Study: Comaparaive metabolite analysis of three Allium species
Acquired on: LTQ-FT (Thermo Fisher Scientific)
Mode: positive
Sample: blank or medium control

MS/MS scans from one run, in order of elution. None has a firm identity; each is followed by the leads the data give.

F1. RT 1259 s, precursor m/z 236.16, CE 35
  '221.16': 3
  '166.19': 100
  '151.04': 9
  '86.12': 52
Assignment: Best ion formula, uncertain: C14H22NO2+. The spectrum may be mixed.

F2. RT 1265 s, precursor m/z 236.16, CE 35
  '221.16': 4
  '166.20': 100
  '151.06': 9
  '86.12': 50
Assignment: Best ion formula, uncertain: C14H22NO2+. The spectrum may be mixed.

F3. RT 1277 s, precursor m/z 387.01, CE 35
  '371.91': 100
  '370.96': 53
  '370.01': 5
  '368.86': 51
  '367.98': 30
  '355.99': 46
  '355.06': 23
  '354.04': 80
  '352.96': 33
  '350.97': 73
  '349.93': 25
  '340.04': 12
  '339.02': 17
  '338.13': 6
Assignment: Reads as inorganic or metal-containing ion. Confidence 0.65.

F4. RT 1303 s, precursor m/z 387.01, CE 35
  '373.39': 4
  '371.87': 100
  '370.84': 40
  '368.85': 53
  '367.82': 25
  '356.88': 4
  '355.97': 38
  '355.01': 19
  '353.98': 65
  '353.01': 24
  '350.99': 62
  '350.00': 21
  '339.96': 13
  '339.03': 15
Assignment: Reads as inorganic or metal-containing ion. Confidence 0.65.

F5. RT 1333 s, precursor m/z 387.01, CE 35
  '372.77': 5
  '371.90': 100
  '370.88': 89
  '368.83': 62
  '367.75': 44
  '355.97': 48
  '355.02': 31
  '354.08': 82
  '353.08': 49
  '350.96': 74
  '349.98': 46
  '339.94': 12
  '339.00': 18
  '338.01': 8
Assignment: Reads as inorganic or metal-containing ion. Confidence 0.65.

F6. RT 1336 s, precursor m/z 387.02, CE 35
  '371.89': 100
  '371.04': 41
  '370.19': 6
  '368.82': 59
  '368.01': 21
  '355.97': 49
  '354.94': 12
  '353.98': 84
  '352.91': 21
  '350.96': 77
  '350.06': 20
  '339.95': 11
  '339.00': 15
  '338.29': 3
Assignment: Reads as inorganic or metal-containing ion. Confidence 0.65.

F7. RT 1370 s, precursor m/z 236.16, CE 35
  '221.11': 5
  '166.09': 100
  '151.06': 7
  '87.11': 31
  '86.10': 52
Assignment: Best ion formula, uncertain: C14H22NO2+. Confidence 0.64. The spectrum may be mixed.
Structure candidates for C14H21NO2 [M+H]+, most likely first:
- Padimate A, CCCCCOC(=O)c1ccc(N(C)C)cc1 0.48
- none of these 0.52

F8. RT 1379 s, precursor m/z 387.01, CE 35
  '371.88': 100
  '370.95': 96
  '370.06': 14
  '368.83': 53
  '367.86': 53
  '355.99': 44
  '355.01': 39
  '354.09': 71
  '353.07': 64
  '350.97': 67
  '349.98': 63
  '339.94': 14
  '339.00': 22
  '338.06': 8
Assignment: Reads as inorganic or metal-containing ion. Confidence 0.65.

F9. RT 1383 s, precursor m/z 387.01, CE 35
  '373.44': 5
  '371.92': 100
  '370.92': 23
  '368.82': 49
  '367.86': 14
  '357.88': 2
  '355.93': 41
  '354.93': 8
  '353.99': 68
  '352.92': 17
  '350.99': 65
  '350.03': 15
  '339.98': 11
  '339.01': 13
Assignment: Reads as inorganic or metal-containing ion. Confidence 0.65.

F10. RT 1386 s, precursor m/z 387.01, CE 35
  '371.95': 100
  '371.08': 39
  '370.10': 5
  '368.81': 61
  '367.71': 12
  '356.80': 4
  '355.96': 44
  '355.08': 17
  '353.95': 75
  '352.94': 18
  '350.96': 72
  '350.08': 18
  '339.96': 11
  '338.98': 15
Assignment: Reads as inorganic or metal-containing ion. Confidence 0.65.

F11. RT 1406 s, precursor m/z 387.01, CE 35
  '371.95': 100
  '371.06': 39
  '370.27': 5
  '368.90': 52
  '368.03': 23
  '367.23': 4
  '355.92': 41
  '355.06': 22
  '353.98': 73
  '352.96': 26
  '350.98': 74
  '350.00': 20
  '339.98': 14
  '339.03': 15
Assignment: Reads as inorganic or metal-containing ion. Confidence 0.65.

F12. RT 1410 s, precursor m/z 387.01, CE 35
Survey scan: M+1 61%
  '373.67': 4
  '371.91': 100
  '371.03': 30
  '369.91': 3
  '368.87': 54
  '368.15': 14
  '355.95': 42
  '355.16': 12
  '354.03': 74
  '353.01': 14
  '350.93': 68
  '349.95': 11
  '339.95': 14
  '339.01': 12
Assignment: Reads as inorganic or metal-containing ion. Confidence 0.65.

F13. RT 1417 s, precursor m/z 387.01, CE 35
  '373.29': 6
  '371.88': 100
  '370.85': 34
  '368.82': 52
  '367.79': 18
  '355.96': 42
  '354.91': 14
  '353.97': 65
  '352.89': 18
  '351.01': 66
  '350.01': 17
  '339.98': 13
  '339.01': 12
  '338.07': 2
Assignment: Reads as inorganic or metal-containing ion. Confidence 0.65.

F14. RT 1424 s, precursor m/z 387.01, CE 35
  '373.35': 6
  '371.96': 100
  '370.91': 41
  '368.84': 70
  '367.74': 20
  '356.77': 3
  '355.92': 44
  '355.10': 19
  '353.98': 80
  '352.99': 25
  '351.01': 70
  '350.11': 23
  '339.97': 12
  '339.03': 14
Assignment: Reads as inorganic or metal-containing ion. Confidence 0.65.

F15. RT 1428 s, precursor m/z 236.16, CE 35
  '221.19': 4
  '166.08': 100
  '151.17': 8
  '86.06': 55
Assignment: Best ion formula, uncertain: C14H22NO2+. The spectrum may be mixed.

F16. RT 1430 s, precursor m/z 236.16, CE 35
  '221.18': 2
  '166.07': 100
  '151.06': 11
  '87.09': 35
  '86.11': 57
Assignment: Best ion formula, uncertain: C14H22NO2+. The spectrum may be mixed.

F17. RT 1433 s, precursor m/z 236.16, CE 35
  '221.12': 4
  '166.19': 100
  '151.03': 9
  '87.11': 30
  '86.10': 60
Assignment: Best ion formula, uncertain: C14H22NO2+. The spectrum may be mixed.

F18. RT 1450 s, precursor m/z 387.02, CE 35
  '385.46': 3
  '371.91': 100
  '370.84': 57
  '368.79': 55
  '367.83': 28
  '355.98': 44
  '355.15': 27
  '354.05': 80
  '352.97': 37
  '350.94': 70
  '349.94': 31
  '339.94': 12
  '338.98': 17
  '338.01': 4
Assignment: Reads as inorganic or metal-containing ion. Confidence 0.65.

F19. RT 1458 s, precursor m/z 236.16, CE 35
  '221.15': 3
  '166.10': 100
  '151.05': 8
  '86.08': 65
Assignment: Best ion formula, uncertain: C14H22NO2+. The spectrum may be mixed.

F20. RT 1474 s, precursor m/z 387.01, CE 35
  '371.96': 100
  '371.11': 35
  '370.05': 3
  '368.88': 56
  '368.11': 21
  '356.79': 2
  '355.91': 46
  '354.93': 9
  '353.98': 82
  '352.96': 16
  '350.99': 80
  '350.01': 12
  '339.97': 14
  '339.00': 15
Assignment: Reads as inorganic or metal-containing ion. Confidence 0.65.

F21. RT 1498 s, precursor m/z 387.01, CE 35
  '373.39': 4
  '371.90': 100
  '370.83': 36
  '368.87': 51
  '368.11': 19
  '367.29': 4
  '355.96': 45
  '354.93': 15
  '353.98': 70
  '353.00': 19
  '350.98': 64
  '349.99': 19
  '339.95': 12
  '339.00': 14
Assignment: Reads as inorganic or metal-containing ion. Confidence 0.65.

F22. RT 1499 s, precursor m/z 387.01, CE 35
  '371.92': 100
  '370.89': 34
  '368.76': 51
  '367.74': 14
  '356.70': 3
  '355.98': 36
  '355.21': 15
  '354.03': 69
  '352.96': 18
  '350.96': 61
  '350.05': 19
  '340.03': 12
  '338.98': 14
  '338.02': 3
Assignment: Reads as inorganic or metal-containing ion. Confidence 0.65.

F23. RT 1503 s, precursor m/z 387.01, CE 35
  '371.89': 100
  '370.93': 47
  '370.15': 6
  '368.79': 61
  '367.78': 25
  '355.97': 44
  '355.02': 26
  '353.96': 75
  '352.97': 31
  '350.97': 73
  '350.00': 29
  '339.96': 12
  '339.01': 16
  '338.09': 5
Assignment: Reads as inorganic or metal-containing ion. Confidence 0.65.

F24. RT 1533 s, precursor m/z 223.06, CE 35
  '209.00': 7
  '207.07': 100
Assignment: Best ion formula, uncertain: C9H11N4OS+. The spectrum may be mixed.

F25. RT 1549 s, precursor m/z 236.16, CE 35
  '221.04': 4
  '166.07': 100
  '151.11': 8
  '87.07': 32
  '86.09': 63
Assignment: Best ion formula, uncertain: C14H22NO2+. The spectrum may be mixed.

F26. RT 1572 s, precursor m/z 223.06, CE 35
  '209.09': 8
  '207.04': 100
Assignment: Reads as siloxane background ion. A better scan would help confirm this. Confidence 0.93. The spectrum may be mixed.

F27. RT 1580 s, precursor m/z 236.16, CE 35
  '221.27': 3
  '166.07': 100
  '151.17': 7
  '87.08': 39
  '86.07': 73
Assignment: Best ion formula, uncertain: C14H22NO2+. The spectrum may be mixed.

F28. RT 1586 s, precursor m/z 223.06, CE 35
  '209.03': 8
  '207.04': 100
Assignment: Reads as siloxane background ion. A better scan would help confirm this. Confidence 0.93.

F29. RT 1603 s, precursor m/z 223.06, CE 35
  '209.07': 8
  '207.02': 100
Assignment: Reads as siloxane background ion. A better scan would help confirm this. Confidence 0.93.
